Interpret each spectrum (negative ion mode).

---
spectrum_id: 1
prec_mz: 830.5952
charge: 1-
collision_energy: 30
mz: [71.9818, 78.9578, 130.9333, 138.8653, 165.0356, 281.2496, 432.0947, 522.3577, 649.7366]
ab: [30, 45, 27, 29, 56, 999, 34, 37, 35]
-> Likely formula C44H84NO8P ([M+HCOO]-, ion C45H85NO10P-). Likely class: Glycerophospholipids. This scan alone may not settle the call. Retention time: 8.7 min.
Fragment ions: 281.2496 = C18H33O2-

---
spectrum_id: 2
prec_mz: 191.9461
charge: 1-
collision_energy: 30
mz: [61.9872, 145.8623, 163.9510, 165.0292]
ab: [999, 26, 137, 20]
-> Reads as inorganic or metal-containing ion. Retention time: 8.7 min.

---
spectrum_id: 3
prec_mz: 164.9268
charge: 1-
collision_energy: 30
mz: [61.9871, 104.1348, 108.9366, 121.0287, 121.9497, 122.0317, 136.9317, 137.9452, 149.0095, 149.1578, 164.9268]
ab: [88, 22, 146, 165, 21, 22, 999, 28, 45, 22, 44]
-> Reads as inorganic or metal-containing ion. Retention time: 8.7 min.

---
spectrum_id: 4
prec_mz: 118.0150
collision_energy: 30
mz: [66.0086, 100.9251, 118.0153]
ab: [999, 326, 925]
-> Tentative composition C3H4NO4-. This scan alone may not settle the call. Retention time: 8.7 min.

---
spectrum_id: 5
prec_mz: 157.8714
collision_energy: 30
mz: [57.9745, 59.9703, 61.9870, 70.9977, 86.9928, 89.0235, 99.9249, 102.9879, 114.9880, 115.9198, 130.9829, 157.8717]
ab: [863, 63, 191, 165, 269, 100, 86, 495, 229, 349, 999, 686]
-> Reads as inorganic or metal-containing ion. The spectrum may be mixed. Retention time: 8.7 min.

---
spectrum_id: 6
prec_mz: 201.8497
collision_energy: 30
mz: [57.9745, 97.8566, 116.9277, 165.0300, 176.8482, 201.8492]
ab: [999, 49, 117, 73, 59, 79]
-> Reads as inorganic or metal-containing ion. Retention time: 8.7 min.

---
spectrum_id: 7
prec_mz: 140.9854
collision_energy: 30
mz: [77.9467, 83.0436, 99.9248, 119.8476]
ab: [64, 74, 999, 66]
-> Reads as inorganic or metal-containing ion. Retention time: 8.7 min.

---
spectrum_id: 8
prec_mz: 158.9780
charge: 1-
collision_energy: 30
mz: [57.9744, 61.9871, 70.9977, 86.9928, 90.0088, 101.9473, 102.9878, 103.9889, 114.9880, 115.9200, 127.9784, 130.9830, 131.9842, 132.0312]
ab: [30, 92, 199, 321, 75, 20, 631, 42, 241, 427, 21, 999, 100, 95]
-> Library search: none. No confident formula. Neutral losses: CO to 130.9830, CO2 to 114.9880. Retention time: 8.7 min.

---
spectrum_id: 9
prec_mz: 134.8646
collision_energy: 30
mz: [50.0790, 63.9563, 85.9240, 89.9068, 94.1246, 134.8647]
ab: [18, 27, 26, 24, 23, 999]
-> Reads as inorganic or metal-containing ion. Retention time: 8.7 min.

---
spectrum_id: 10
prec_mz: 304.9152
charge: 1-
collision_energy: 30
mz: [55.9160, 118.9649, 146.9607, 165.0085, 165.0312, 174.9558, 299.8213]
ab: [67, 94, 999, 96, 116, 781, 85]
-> Reads as inorganic or metal-containing ion. Retention time: 8.7 min.

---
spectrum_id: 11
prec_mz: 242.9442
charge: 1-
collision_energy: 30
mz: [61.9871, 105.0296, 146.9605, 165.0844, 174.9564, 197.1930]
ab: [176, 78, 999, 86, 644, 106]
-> Reads as inorganic or metal-containing ion. Retention time: 8.7 min.

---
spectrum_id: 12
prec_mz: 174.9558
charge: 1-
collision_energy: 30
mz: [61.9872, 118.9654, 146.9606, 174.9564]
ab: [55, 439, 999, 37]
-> Reads as inorganic or metal-containing ion. Retention time: 8.7 min.

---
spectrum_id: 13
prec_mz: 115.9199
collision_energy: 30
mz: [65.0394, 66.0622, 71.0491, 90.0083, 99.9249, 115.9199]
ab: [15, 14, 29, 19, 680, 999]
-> Reads as inorganic or metal-containing ion. Retention time: 8.7 min.

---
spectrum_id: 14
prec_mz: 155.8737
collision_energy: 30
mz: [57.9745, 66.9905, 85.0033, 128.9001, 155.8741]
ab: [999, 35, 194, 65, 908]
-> Reads as inorganic or metal-containing ion. Retention time: 8.7 min.

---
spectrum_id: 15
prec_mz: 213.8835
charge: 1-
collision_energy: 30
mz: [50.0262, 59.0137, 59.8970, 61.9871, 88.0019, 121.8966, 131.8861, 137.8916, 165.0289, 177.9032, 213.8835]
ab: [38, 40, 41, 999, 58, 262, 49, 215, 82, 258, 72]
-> Reads as inorganic or metal-containing ion. Retention time: 8.7 min.

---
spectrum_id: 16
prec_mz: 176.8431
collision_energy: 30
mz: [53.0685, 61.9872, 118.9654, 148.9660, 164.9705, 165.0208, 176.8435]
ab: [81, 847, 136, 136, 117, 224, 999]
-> Reads as inorganic or metal-containing ion. This scan alone may not settle the call. Retention time: 8.7 min.

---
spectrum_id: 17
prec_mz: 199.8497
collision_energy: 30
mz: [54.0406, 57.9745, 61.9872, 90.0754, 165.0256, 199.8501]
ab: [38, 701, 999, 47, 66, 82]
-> Reads as inorganic or metal-containing ion. The spectrum may be mixed. Retention time: 8.7 min.

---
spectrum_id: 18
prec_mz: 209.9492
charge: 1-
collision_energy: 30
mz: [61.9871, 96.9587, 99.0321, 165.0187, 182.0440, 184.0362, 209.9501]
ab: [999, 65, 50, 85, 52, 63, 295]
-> Reads as inorganic or metal-containing ion. This scan alone may not settle the call. Retention time: 8.8 min.

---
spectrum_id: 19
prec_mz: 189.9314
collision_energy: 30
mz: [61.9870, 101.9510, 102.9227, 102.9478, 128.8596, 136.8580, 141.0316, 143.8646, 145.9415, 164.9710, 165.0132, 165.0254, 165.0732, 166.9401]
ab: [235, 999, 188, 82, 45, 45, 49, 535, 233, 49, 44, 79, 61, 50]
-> Reads as inorganic or metal-containing ion. Retention time: 8.8 min.

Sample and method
Acquired on: Thermo Q Exactive Orbitrap
Method: negative mode, reversed phase
Run type: pooled QC
Sample: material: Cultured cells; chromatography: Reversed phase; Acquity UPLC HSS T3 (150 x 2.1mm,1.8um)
Data set: Multilevel Plasticity and Altered Glycosylation Drive Aggressiveness in Hypoxic and Glucose-Deprived Bladder Cancer Cells
